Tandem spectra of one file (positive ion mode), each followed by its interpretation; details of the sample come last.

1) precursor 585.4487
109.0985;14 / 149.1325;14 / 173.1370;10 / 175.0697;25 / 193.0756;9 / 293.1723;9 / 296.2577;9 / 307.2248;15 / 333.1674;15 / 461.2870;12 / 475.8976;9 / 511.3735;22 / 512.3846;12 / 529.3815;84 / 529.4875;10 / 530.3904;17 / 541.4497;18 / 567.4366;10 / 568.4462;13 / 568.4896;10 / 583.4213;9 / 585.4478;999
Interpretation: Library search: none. Tentative formulas, best first: C32H61N2O7+ (score 0.24, explains 64%). Neutral losses: H2O to 567.4366. By mass alone: 149.1325 C11H17+. Elutes at 609 s.

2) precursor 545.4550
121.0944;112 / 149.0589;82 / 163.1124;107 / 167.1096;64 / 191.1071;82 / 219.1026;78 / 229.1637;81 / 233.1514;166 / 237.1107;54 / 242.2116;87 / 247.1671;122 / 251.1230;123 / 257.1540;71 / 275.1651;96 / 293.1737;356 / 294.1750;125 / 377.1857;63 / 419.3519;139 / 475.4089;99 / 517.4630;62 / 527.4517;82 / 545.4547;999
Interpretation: Best ion formula, uncertain: C35H61O4+. This ion alone may not settle the call. Elutes at 611 s.

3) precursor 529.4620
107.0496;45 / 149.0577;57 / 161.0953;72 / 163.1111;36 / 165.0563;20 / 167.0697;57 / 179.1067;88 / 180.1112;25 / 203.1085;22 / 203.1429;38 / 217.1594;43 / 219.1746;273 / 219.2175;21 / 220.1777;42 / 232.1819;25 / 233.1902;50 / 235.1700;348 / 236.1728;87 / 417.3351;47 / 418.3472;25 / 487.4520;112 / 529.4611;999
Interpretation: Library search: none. No confident formula. Neutral losses: C2H2O to 487.4520. By mass alone: 107.0496 C7H7O+. Elutes at 614 s.

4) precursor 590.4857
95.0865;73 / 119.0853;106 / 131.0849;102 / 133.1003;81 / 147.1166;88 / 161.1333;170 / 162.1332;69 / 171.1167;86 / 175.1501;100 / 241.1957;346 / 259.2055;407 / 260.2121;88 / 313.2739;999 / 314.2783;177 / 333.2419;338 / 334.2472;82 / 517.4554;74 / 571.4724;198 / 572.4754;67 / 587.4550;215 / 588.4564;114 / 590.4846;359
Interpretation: Best ion formula, uncertain: C37H65O5+. Elutes at 619 s.

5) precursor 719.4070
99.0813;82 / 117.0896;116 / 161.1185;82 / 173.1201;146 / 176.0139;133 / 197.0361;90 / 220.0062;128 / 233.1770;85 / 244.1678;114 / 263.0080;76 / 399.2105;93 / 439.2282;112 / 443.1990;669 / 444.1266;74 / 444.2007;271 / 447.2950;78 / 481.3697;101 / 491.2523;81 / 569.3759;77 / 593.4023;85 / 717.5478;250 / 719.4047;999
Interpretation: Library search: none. No confident formula. By mass alone: 99.0813 C6H11O+. Elutes at 620 s.

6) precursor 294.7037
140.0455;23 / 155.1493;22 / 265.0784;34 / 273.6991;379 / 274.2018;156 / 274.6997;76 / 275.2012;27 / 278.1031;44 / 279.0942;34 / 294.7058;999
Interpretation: Reads as inorganic or metal-containing ion. This scan alone may not settle the call. Elutes at 637 s.

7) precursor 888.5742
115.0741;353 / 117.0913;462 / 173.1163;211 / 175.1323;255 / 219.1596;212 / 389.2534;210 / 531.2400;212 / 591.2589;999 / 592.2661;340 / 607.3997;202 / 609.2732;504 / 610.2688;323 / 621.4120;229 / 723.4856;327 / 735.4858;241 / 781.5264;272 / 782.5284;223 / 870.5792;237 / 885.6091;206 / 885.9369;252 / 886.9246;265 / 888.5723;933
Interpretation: Best ion formula, uncertain: C55H75N4O6+. What was isolated is the M+1 isotope of that ion. Elutes at 658 s.

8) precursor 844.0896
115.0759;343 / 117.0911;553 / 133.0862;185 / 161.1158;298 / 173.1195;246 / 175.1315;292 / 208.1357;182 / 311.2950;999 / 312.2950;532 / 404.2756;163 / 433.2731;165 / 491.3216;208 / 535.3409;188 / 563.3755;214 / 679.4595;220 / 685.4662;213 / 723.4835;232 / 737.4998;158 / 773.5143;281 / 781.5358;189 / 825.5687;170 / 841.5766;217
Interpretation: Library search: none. No confident formula. By mass alone: 133.0862 C6H13O3+, 115.0759 C6H11O2+. Often a marker: 133.0862 (polyethylene glycol unit); isomers are possible. Elutes at 667 s.

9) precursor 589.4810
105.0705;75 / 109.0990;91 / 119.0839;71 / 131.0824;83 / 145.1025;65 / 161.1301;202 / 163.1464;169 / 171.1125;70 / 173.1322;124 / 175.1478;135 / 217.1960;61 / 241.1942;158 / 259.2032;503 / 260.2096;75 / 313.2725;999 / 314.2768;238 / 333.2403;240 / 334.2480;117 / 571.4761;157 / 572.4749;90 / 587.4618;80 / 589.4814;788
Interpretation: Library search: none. No confident formula. By mass alone: 173.1322 C13H17+, 105.0705 C8H9+. Elutes at 672 s.

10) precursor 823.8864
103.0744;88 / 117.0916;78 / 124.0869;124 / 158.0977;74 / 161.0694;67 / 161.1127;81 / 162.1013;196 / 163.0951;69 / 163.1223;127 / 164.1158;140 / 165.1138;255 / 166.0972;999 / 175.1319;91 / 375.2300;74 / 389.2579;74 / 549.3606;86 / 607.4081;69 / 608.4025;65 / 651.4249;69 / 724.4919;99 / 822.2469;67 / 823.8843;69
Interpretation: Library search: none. No confident formula. By mass alone: 163.1223 C10H15N2+, 117.0916 C6H13O2+. Elutes at 676 s.

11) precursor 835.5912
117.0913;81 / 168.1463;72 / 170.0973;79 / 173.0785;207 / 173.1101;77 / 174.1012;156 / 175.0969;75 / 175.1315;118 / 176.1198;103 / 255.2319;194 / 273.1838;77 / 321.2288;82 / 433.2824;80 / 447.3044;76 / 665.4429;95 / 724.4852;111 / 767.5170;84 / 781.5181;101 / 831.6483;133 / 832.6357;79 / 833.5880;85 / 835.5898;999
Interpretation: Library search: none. No confident formula. By mass alone: 170.0973 C12H12N+, 117.0913 C6H13O2+. Elutes at 680 s.

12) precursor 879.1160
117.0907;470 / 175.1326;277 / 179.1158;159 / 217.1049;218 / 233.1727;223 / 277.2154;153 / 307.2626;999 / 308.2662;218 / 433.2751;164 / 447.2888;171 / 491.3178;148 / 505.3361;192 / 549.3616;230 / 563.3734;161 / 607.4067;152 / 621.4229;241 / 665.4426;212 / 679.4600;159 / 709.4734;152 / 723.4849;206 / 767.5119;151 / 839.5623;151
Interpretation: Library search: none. No confident formula. Elutes at 692 s.

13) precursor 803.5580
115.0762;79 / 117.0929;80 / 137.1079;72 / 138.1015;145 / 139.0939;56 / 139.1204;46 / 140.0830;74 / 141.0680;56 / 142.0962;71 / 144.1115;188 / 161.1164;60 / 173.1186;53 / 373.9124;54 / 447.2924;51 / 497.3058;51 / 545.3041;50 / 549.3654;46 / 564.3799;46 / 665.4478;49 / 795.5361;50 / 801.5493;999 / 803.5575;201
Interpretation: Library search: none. No confident formula. By mass alone: 137.1079 C8H13N2+, 115.0762 C6H11O2+. Elutes at 709 s.

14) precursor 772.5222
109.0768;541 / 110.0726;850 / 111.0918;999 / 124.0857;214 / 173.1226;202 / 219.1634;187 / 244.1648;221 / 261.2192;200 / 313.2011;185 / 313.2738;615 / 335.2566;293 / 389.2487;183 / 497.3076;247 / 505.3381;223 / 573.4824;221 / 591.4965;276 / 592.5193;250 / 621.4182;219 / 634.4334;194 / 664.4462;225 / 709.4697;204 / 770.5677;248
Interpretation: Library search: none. No confident formula. By mass alone: 111.0918 C6H11N2+, 109.0768 C6H9N2+. Elutes at 710 s.

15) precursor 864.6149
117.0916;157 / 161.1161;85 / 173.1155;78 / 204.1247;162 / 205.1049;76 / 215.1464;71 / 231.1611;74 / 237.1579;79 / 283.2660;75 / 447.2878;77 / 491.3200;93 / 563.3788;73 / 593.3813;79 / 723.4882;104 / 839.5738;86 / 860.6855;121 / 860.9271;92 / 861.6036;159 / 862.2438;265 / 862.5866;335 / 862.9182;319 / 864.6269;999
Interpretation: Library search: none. No confident formula. By mass alone: 117.0916 C6H13O2+. Elutes at 725 s.

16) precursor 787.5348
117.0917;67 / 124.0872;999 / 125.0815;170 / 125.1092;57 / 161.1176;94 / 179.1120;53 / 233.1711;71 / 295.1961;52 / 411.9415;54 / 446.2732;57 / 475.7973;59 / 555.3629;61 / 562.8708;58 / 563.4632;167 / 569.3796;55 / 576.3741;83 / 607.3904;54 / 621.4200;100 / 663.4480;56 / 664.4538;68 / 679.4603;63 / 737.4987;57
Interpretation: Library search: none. No confident formula. By mass alone: 161.1176 C8H17O3+, 125.0815 C5H9N4+, 117.0917 C6H13O2+. Elutes at 737 s.

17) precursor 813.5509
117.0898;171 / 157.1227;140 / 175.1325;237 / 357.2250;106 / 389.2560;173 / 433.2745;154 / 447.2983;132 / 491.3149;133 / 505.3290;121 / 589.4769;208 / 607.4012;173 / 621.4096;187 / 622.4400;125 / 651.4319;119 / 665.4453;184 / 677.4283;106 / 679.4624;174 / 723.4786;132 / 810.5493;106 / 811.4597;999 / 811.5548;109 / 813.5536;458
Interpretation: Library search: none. No confident formula. By mass alone: 157.1227 C9H17O2+. Elutes at 741 s.

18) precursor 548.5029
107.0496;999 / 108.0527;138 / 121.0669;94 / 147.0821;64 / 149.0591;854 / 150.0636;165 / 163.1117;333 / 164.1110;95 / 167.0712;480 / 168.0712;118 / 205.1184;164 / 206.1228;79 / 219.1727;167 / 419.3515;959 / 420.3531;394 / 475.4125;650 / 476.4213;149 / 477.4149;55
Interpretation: Likely Irganox 1076, CCCCCCCCCCCCCCCCCCOC(=O)CCc1cc(C(C)(C)C)c(O)c(C(C)(C)C)c1 or a close isomer (C35H62O3, [M+NH4]+). Elutes at 747 s.
Candidates for C35H62O3 [M+NH4]+, with the chance of each: Irganox 1076, CCCCCCCCCCCCCCCCCCOC(=O)CCc1cc(C(C)(C)C)c(O)c(C(C)(C)C)c1, p=0.71; octadecyl 3-(2,3-ditert-butyl-4-hydroxyphenyl)propanoate, CCCCCCCCCCCCCCCCCCOC(=O)CCc1ccc(O)c(C(C)(C)C)c1C(C)(C)C, p=0.05; none of these, p=0.24
Annotated peaks: 107.0496 = C7H7O+; 149.0591 = C9H9O2+; 163.1117 = C11H15O+; 167.0712 = C9H11O3+; 219.1727 = C15H23O+; 419.3515 = C27H47O3+; 475.4125 = C31H55O3+ (C4H11N lost); 476.4213 = C31H56O3+•

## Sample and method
Source: Cyanobacteria
Instrument: maXis
Study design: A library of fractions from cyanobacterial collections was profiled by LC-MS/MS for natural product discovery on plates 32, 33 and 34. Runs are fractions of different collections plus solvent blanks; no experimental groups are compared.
Title: Cyanobacteria Plate 32 33 34
Tags: cyanobacterial extracts
